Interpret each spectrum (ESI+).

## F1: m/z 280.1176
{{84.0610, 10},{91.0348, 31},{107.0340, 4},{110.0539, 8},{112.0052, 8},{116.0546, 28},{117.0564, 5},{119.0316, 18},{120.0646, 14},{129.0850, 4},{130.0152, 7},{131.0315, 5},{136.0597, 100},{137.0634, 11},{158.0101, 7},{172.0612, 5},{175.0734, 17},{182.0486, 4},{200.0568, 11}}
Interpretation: Tentative composition C14H18NO5+. A better scan would help confirm this. Retention time: 95 s.

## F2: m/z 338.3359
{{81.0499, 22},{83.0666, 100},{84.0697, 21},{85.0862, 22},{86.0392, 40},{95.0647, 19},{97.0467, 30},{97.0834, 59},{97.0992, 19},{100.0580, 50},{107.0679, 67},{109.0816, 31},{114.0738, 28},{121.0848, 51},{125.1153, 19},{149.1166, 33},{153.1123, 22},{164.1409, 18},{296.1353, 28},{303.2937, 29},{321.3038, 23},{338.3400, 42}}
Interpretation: Formula: undetermined. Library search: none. Retention time: 415 s.

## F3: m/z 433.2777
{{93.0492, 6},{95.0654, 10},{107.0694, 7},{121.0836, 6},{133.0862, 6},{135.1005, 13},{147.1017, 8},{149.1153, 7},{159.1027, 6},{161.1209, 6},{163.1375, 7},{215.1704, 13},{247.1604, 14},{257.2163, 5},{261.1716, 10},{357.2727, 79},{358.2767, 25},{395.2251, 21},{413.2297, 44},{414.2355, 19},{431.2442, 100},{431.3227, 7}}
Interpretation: Small ions: 147.1017 C7H15O3+, 133.0862 C6H13O3+, 107.0694 C4H11O3+. Formula: undetermined. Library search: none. Retention time: 355 s.

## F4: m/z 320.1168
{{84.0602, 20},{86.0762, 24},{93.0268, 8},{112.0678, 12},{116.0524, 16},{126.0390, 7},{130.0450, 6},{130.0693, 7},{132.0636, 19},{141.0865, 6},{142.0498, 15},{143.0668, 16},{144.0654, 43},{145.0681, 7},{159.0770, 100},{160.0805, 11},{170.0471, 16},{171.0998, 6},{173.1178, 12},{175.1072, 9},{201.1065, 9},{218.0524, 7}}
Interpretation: Small ions: 173.1178 C9H17O3+, 144.0654 C6H10NO3+, 142.0498 C6H8NO3+. Formula: undetermined. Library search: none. Retention time: 90 s.

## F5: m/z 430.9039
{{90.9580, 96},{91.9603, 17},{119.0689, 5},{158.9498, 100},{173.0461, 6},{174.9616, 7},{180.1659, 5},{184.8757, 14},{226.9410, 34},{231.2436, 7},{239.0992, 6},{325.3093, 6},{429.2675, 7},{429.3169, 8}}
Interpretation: Likely inorganic or metal-containing ion. Retention time: 396 s.

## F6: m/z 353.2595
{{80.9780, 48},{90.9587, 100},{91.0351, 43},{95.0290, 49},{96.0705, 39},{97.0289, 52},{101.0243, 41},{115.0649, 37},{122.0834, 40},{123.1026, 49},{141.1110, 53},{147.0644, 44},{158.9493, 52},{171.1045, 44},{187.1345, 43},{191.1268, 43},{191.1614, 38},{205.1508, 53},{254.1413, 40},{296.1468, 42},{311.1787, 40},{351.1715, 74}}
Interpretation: Small ions: 97.0289 C5H5O2+. Formula: undetermined. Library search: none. Retention time: 413 s.

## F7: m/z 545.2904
{{84.0244, 38},{86.0403, 22},{86.0767, 7},{110.0537, 9},{119.0643, 31},{127.0707, 13},{129.0857, 26},{143.0659, 11},{153.0866, 9} C4H13N2O4+,{171.0621, 24},{186.1116, 13} C9H16NO3+,{195.0646, 19} C10H11O4+,{202.1047, 12},{213.0737, 10} C6H9N6O3+,{215.1270, 100} C11H19O4+,{216.1315, 9},{230.1023, 71},{242.1062, 9},{265.1233, 8} C18H17O2+,{316.1803, 18},{375.1444, 14},{527.2838, 7} C23H39N6O8+}
Interpretation: Tentative composition C23H41N6O9+. A better scan would help confirm this. Retention time: 134 s.

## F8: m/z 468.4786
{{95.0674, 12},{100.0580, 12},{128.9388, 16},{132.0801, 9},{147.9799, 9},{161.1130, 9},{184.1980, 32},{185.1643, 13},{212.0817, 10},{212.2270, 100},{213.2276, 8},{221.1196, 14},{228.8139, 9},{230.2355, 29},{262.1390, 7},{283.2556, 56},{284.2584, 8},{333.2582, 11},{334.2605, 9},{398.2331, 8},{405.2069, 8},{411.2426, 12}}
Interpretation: Tentative composition C30H62NO2+. A better scan would help confirm this. Much of the strong signal is not assigned to this ion. Retention time: 404 s.

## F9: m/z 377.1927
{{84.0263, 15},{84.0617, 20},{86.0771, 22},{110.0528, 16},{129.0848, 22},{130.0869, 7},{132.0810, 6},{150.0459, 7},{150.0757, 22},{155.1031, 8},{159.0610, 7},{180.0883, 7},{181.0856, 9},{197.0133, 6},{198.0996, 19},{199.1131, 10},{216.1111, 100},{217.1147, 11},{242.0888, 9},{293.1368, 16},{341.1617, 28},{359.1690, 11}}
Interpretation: Tentative composition C16H29N2O8+. A better scan would help confirm this. Retention time: 86 s.

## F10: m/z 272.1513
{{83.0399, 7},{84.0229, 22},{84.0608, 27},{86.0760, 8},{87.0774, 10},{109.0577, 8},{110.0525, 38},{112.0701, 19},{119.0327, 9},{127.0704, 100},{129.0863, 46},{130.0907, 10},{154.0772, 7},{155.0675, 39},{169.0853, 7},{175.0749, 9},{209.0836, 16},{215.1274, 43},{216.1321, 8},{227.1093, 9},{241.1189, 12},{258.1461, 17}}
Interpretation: Formula: undetermined. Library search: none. Retention time: 56 s.

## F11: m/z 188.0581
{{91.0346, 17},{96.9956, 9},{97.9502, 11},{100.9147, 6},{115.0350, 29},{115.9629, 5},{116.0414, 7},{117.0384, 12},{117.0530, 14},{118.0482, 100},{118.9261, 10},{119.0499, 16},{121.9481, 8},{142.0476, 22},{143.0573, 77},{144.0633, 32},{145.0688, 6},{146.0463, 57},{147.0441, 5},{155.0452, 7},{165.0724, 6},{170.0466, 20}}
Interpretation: Mass differences fit H2O to 170.0466, C2H2O to 146.0463. Formula: undetermined. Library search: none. Retention time: 106 s.

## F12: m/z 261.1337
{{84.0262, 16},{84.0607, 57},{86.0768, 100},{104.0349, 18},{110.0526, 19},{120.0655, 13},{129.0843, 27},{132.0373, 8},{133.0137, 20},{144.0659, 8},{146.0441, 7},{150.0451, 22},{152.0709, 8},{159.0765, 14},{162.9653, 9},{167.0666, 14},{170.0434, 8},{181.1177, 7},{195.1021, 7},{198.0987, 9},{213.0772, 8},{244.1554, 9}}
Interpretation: Small ions: 152.0709 C8H10NO2+. Formula: undetermined. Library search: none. Retention time: 127 s.

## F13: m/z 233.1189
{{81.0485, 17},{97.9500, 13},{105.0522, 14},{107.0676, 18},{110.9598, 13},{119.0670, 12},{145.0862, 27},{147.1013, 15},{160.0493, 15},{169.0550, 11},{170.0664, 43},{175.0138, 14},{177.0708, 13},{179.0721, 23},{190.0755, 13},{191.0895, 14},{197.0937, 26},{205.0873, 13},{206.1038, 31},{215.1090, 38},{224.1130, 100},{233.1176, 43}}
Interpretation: Mass differences fit H2O to 215.1090, C2H4 to 205.0873. Small ions: 145.0862 C7H13O3+. Formula: undetermined. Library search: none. Retention time: 288 s.

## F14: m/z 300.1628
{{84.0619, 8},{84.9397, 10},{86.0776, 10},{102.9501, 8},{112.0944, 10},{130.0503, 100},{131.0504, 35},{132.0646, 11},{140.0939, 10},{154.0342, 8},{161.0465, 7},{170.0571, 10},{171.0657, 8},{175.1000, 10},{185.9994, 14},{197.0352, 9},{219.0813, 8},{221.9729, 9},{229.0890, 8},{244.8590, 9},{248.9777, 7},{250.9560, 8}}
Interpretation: Small ions: 132.0646 C5H10NO3+, 130.0503 C5H8NO3+. Formula: undetermined. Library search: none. Retention time: 193 s.

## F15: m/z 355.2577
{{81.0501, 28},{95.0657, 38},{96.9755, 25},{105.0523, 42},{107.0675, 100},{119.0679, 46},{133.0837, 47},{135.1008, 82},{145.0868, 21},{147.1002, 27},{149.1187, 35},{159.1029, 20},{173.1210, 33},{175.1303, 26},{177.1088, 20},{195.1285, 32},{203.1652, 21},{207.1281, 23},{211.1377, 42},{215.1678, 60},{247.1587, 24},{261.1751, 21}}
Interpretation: Small ions: 145.0868 C7H13O3+, 135.1008 C6H15O3+. Formula: undetermined. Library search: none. Retention time: 364 s.

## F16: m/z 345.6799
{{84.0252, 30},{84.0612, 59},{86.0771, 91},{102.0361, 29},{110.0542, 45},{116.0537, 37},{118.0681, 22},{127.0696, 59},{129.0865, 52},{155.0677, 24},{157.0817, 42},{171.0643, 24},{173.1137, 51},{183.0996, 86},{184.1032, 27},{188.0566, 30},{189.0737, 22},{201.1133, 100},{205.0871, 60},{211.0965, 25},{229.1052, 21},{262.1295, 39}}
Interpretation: Formula: undetermined. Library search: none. Retention time: 112 s.

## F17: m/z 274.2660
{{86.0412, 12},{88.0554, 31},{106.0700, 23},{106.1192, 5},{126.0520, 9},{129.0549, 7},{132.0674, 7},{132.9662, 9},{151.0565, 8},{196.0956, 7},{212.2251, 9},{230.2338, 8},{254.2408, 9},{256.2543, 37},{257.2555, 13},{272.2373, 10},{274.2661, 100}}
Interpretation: Mass differences fit H2O to 256.2543. Formula: undetermined. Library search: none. Retention time: 409 s.

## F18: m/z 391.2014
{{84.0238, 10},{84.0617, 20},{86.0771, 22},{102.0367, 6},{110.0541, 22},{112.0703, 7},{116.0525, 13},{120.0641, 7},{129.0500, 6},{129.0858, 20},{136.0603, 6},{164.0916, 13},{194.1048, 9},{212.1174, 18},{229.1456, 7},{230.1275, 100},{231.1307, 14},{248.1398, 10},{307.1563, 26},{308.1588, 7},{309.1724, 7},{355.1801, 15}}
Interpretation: Mass differences fit 2 H2O to 355.1801. Ranked ion formulas (unconfirmed): C16H31N4O5S+ (64% of fragment height). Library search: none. Retention time: 135 s.

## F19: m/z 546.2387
{{85.0096, 22},{116.0532, 19},{129.0877, 29},{130.0331, 16},{152.0429, 15},{157.0842, 42},{167.0712, 22} C9H11O3+,{185.0802, 55} C9H13O4+,{186.0864, 15},{187.0918, 30},{225.0748, 20} C11H13O5+,{235.0803, 63} C9H15O7+,{236.0850, 16},{257.1438, 18},{302.1464, 15} C11H20N5O5+,{327.1846, 16} C20H25NO3+•,{332.1354, 100} C14H22NO8+,{333.1451, 35} C17H21N2O5+,{338.7987, 16},{414.4733, 16},{442.1501, 16} C21H22N4O7+•,{466.2174, 20}}
Interpretation: Tentative composition C22H36N5O11+. A better scan would help confirm this. Retention time: 85 s.

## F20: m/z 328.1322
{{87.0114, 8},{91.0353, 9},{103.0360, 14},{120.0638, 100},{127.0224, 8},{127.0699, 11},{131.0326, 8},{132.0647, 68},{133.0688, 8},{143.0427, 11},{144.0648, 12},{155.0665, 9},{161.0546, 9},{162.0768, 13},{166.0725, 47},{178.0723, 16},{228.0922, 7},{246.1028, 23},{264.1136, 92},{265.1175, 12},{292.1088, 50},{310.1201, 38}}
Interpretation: Small ions: 144.0648 C6H10NO3+, 132.0647 C5H10NO3+. Formula: undetermined. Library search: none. Retention time: 58 s.

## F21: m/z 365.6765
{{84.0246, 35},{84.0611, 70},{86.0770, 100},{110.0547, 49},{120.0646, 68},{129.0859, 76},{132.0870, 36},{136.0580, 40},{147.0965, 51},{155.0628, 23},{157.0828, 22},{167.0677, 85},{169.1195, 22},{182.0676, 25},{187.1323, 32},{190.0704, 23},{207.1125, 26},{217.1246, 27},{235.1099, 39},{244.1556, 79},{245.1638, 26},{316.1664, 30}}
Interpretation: Small ions: 120.0646 C4H10NO3+. Formula: undetermined. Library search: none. Retention time: 148 s.

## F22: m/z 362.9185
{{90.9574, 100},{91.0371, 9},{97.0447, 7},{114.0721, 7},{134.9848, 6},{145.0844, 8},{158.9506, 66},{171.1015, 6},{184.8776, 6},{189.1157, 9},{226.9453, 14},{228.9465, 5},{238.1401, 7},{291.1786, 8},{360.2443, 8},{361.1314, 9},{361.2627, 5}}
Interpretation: Likely inorganic or metal-containing ion. Retention time: 404 s.

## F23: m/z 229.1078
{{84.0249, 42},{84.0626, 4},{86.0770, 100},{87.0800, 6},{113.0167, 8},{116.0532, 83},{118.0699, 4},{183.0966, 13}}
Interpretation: Tentative composition C11H17O5+. Possibly formed in the source. Much of the strong signal is not assigned to this ion. Retention time: 118 s.

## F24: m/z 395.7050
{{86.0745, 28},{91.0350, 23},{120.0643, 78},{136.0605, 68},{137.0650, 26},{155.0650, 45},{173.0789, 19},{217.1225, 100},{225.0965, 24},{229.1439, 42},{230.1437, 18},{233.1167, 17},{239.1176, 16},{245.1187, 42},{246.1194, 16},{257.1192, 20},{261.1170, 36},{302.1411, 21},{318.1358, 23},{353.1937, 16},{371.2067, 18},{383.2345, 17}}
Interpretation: Formula: undetermined. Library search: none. Retention time: 178 s.

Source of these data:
MS platform: maXis
Sample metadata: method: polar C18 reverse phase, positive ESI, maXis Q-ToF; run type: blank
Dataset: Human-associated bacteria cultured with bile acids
